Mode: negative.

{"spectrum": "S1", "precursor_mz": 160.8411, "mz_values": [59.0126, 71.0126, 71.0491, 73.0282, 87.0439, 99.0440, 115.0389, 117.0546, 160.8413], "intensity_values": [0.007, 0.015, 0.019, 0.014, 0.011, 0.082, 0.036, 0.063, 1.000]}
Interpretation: Unassigned. tR 4.1 min. CE 30.

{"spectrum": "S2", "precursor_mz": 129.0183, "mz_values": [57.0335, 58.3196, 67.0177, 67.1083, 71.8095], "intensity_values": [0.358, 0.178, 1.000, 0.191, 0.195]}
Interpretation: Ion formula C5H5O4-; adduct and structure open. tR 4.1 min. CE 30.
Peak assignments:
  57.0335 C3H5O- (C2O3 lost)
  67.0177 C4H3O- (CH2O3 lost)

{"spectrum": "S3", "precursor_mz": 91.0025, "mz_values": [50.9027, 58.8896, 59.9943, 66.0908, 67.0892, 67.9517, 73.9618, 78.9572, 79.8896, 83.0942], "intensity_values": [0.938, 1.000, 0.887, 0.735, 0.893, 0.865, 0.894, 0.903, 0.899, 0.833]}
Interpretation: Reads as inorganic or metal-containing ion. tR 4.0 min. CE 30.

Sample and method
Species: Arabidopsis thaliana
Mass spectrometer: Thermo Q Exactive HF hybrid Orbitrap
Sample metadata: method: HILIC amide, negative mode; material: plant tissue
Data set: Arabidopsis Nit1 knockout metabolomics
